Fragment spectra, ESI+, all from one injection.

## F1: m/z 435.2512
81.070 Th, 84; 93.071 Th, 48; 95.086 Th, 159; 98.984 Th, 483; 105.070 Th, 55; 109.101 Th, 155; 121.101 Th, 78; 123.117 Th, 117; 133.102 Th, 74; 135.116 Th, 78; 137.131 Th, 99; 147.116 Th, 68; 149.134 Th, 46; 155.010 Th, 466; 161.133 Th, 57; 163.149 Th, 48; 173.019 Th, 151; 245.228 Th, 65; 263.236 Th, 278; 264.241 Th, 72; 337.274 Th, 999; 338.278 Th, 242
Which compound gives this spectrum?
A weak lead: LPA 18:2, C21H39O7P, [M+H]+. Retention 7.1 min.
Assigned peaks: m/z 81.070 C6H9+; m/z 93.071 C7H9+; m/z 95.086 C7H11+; m/z 98.984 H4O4P+; m/z 105.070 C8H9+; m/z 109.101 C8H13+; m/z 121.101 C9H13+; m/z 123.117 C9H15+; m/z 133.102 C10H13+; m/z 135.116 C10H15+; m/z 137.131 C10H17+; m/z 147.116 C11H15+; m/z 155.010 C3H8O5P+; m/z 161.133 C12H17+; m/z 263.236 C18H31O+; m/z 337.274 C21H37O3+ (loss of H3PO4)

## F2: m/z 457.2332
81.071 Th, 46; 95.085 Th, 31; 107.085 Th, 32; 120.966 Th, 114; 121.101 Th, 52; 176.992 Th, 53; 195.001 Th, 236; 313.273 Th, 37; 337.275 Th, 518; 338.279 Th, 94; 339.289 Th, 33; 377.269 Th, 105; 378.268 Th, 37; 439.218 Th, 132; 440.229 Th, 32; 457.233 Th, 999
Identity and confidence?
Composition C21H39NaO7P+; not identified further. A better scan would help confirm this. Retention 7.1 min.

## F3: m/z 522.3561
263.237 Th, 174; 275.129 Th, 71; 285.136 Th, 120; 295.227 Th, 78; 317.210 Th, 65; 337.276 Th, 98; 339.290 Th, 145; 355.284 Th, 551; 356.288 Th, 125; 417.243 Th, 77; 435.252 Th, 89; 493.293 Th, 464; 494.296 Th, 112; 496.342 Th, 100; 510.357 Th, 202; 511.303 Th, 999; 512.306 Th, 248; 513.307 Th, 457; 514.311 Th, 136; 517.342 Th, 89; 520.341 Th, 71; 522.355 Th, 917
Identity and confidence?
Tentative composition C26H53NO7P+. Some main peaks are unassigned, so the spectrum may be mixed. Retention 7.2 min.

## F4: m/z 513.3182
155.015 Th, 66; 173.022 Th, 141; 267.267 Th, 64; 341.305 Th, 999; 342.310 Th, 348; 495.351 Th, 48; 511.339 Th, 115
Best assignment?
A weak lead: LPG 18:0, C24H49O9P, [M+H]+. A better scan would help confirm this. Retention 7.7 min.
Assigned peaks: m/z 267.267 C18H35O+; m/z 341.305 C21H41O3+

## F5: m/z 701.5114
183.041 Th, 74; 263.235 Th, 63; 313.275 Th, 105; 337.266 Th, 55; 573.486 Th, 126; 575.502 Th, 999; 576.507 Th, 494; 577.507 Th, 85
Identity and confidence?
Tentatively 1-palmitoyl-2-linoleoyl-glycero-3-phosphoethanol, CCCCCC=CCC=CCCCCCCCC(=O)OC(COC(=O)CCCCCCCCCCCCCCC)COP(=O)(O)OCC or a related isomer (C39H73O8P, [M+H]+). Retention 9.7 min.
Assigned peaks: m/z 183.041 C5H12O5P+; m/z 263.235 C18H31O+; m/z 313.275 C19H37O3+; m/z 573.486 C37H65O4+; m/z 575.502 C37H67O4+
Structure candidates for C39H73O8P [M+H]+, most likely first: 1-palmitoyl-2-linoleoyl-glycero-3-phosphoethanol, CCCCCC=CCC=CCCCCCCCC(=O)OC(COC(=O)CCCCCCCCCCCCCCC)COP(=O)(O)OCC: 0.54; CCCCCC=CCC=CCCCCCCCC(=O)OCC(COP(=O)(O)OCC)OC(=O)CCCCCCCCCCCCCCC: 0.13; CCCCCC=CCC=CCCCCCCCC(=O)OC(COC(=O)C(C)CCCCCCCCCCCCC)COP(=O)(O)OCC: 0.03; not listed: 0.30

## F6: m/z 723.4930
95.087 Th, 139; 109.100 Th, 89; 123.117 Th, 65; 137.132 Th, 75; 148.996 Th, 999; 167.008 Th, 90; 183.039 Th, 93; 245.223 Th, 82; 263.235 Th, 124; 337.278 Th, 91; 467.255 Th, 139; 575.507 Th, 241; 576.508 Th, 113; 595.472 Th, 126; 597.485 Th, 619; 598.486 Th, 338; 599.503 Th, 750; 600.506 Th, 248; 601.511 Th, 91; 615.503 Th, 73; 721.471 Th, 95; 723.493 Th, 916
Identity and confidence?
Tentative composition C41H72O8P+. A better scan would help confirm this. Retention 9.8 min.

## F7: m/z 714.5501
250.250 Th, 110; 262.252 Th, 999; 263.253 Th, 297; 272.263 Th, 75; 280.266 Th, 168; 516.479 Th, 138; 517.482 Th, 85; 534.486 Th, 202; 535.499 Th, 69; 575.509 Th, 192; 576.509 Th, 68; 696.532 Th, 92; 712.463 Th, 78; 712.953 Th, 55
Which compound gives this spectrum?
A weak lead: HexCer 34:2;O3, C40H75NO9, [M+H]+. Retention 9.9 min.
Assigned peaks: m/z 262.252 C18H32N+; m/z 516.479 C34H62NO2+; m/z 517.482 C31H65O5+; m/z 534.486 C34H64NO3+

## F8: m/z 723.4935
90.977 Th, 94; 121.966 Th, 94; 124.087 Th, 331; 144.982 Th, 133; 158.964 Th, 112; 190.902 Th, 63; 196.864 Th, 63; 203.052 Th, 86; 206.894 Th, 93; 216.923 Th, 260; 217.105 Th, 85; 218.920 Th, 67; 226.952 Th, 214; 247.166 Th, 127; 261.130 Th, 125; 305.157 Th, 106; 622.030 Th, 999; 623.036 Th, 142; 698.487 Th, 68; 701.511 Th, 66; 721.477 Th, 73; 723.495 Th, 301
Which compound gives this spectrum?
Composition C41H72O8P+; not identified further. A better scan would help confirm this. Some main peaks are unassigned, so the spectrum may be mixed. Retention 10.7 min.

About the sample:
Source given for the study: food metagenome
MS platform: maXis
Preparation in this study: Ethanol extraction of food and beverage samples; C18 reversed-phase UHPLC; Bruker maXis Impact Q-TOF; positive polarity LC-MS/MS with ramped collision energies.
Material: food and beverage
Extract: ethanol
Method: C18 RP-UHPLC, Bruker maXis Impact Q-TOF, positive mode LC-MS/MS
Data set: Global Foodomics dataset 3500
Tags: food
Accession: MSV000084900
